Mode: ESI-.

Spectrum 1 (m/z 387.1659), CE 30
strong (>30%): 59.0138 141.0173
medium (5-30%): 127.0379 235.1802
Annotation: Tentative composition C18H27O9-. This scan alone may not settle the call. The spectrum may be mixed. Elutes at 13.5 min.

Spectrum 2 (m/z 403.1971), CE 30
strong (>30%): 59.0138 [C2H3O2-]
medium (5-30%): 97.0659 [C6H9O-] 161.9343 283.8712
Annotation: Tentative composition C19H31O9-. The spectrum may be mixed. Elutes at 13.5 min.

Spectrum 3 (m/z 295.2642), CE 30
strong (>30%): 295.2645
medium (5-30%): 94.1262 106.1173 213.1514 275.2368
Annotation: Composition C19H35O2-; not identified further. This scan alone may not settle the call. The spectrum may be mixed. Elutes at 13.5 min.

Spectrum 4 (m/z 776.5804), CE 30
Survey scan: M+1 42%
strong (>30%): 281.2486 [C18H33O2-]
medium (5-30%): 282.2522 512.3369 [C24H51NO8P-] 776.5763 [C42H83NO9P- precursor]
weak (<5%): 140.0123 168.0434 283.2661 494.3215
Annotation: Likely formula C42H84NO9P ([M-H]-, ion C42H83NO9P-). Likely class: Glycerophospholipids. Elutes at 13.4 min.

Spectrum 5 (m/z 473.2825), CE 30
strong (>30%): 473.2820 [C29H42ClO3- precursor]
medium (5-30%): 59.0139 [C2H3O2-] 70.0868 99.0458 [C5H7O2-] 112.9856 257.2418 366.8905
Annotation: [M+Cl]- of C29H42O3; best candidate, uncertain: (2,4-ditert-butylphenyl) 3,5-ditert-butyl-4-hydroxybenzoate, CC(C)(C)c1ccc(OC(=O)c2cc(C(C)(C)C)c(O)c(C(C)(C)C)c2)c(C(C)(C)C)c1. Another ion of the same compound would help confirm this. The spectrum may be mixed. Elutes at 13.5 min.

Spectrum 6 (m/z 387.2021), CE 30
strong (>30%): 59.0140 [C2H3O2-] 141.0170 387.2069 [C19H31O8- precursor]
medium (5-30%): 87.0088 [C3H3O3-] 246.1425
Annotation: Tentative composition C19H31O8-. The spectrum may be mixed. Elutes at 13.4 min.

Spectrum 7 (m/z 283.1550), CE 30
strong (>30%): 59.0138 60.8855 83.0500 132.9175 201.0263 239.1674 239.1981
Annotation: Composition C15H23O5-; not identified further. This scan alone may not settle the call. The spectrum may be mixed. Elutes at 13.5 min.

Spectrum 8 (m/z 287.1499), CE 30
strong (>30%): 59.0138 [C2H3O2-]
medium (5-30%): 203.9735 227.9743
weak (<5%): 59.9699 87.0091 [C3H3O3-] 187.2072
Annotation: Tentative composition C14H23O6-. The spectrum may be mixed. Elutes at 13.4 min.

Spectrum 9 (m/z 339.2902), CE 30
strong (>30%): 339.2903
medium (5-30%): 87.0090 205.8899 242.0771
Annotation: Tentative composition C21H39O3-. The spectrum may be mixed. Elutes at 13.5 min.

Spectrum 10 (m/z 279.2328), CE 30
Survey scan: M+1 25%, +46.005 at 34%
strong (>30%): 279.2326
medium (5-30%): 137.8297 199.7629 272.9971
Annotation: Tentative composition C18H31O2-. This scan alone may not settle the call. Elutes at 13.5 min.

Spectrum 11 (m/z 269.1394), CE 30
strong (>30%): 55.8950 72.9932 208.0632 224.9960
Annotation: Tentative composition C14H21O5-. This scan alone may not settle the call. The spectrum may be mixed. Elutes at 13.4 min.

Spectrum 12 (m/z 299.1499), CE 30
strong (>30%): 57.0345 [C3H5O-] 59.0139 [C2H3O2-] 73.0299 [C3H5O2-] 77.9163 87.0087 [C3H3O3-] 217.0032 299.1502 [C15H23O6- precursor]
Annotation: Tentative composition C15H23O6-. This scan alone may not settle the call. The spectrum may be mixed. Elutes at 13.5 min.

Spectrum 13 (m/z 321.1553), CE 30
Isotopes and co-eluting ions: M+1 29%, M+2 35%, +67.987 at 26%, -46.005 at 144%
strong (>30%): 59.0138 [C2H3O2-] 157.9118 165.8222
medium (5-30%): 108.8830
Annotation: Tentative composition C14H25O8-. Elutes at 13.5 min.

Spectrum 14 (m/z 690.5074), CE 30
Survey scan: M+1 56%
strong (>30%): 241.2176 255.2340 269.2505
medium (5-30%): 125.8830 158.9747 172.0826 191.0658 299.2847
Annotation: Tentative composition C37H73NO8P-. This scan alone may not settle the call. Elutes at 13.4 min.

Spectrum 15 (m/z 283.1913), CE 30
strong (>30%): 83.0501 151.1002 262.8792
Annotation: Tentative composition C16H27O4-. The spectrum may be mixed. Elutes at 13.4 min.

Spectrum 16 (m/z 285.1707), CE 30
strong (>30%): 59.0139 [C2H3O2-] 61.9330 87.0087 [C3H3O3- (loss of C12H22O2)] 121.0293 [C7H5O2- (loss of C8H20O3)] 285.1721 [C15H25O5- precursor]
medium (5-30%): 90.8757 173.0714
Annotation: Tentative composition C15H25O5-. The spectrum may be mixed. Elutes at 13.5 min.

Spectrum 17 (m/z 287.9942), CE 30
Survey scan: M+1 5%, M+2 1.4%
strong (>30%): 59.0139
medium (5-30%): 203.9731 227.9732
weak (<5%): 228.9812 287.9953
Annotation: Formula candidates: C8H8N3O5P2- 0.67. The first would be C8H9N3O5P2 as [M-H]-. Assuming C8H8N3O5P2-: fragments: 227.9732 C6H4N3O3P2-, 203.9731 C4H4N3O3P2-, 59.0139 C2H3O2-. Neutral losses: C2H4O2 to 227.9732. Elutes at 13.4 min.

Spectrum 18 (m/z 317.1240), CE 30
strong (>30%): 57.0346 [C3H5O-] 59.0138 [C2H3O2-] 87.0090 [C3H3O3-] 99.0451 [C5H7O2-]
medium (5-30%): 51.9337 113.0606 [C6H9O2-] 235.9730 281.8017
Annotation: Tentative composition C14H21O8-. The spectrum may be mixed. Elutes at 13.5 min.

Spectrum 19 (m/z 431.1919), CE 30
strong (>30%): 59.0138 [C2H3O2-]
medium (5-30%): 61.9390 80.0738 99.0448 [C5H7O2-] 159.1796 353.6837
Annotation: Composition C20H31O10-; not identified further. This scan alone may not settle the call. The spectrum may be mixed. Elutes at 13.5 min.

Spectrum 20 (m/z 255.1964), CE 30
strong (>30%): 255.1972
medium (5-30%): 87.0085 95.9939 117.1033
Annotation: Tentative composition C15H27O3-. The spectrum may be mixed. Elutes at 13.5 min.

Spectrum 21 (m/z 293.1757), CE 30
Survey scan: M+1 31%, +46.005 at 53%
strong (>30%): 182.9606 193.1592 [C13H21O- (loss of C4H4O3)] 249.1868 [C16H25O2- (loss of CO2)] 286.7972 293.1763 [C17H25O4- precursor]
Annotation: Likely formula C17H26O4 ([M-H]-, ion C17H25O4-). Elutes at 13.4 min.

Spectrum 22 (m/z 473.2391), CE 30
strong (>30%): 59.0138 [C2H3O2-]
medium (5-30%): 87.0090 [C3H3O3-] 135.0926 212.7717 267.2503 322.1625 394.2182 434.7415
Annotation: Tentative composition C23H37O10-. Another ion of the same compound would help confirm this. The spectrum may be mixed. Elutes at 13.4 min.

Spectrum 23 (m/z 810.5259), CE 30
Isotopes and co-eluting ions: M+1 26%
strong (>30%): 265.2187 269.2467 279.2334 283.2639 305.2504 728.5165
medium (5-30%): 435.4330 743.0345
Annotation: Tentative composition C42H78NNaO10P-. Another ion of the same compound would help confirm this. Elutes at 13.4 min.

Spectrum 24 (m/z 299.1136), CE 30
strong (>30%): 59.0138 [C2H3O2-] 87.0090 [C3H3O3-] 217.0032
medium (5-30%): 53.9481
Annotation: Composition C14H19O7-; not identified further. This scan alone may not settle the call. The spectrum may be mixed. Elutes at 13.4 min.

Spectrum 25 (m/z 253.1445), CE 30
strong (>30%): 209.1546 [C13H21O2- (loss of CO2)]
medium (5-30%): 126.9404
Annotation: Likely formula C14H22O4 ([M-H]-, ion C14H21O4-). This scan alone may not settle the call. The spectrum may be mixed. Elutes at 13.4 min.
Candidates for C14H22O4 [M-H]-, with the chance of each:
- C=C1C(=O)OC(CCCCCCCC)C1C(=O)O: 25%
- other: 75%

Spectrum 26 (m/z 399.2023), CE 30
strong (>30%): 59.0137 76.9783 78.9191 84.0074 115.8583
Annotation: Tentative composition C20H31O8-. This scan alone may not settle the call. The spectrum may be mixed. Elutes at 13.4 min.

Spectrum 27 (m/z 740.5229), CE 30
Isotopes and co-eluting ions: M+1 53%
strong (>30%): 277.2172 [C18H29O2-]
medium (5-30%): 92.9404 95.8904 97.9243 167.8355 221.0456 [C11H9O5-] 283.2654 385.7361
Annotation: Likely the lipid PE 36:3 (C41H76NO8P, [M-H]-). Elutes at 13.5 min.

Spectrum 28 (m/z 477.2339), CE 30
strong (>30%): 59.0138 [C2H3O2-] 97.0656 [C6H9O-]
medium (5-30%): 61.0234 69.9872 87.0092 [C3H3O3-]
Annotation: Tentative composition C22H37O11-. This scan alone may not settle the call. The spectrum may be mixed. Elutes at 13.5 min.

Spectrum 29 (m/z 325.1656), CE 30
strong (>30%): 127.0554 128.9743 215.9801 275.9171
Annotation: Tentative composition C17H25O6-. Another ion of the same compound would help confirm this. The spectrum may be mixed. Elutes at 13.4 min.

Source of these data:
Source: Caenorhabditis elegans
Acquired on: Thermo Orbitrap ID-X Tribrid
Study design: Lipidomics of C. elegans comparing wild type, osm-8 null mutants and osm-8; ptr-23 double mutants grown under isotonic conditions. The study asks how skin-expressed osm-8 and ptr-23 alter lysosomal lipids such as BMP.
Run details: time: day 1 adult; medium: NGM plates with OP50, 51 mM NaCl; genotype: osm-8(dr170) mutant; method: negative mode lipidomics, C18; material: whole worms (day 1 adults)
Data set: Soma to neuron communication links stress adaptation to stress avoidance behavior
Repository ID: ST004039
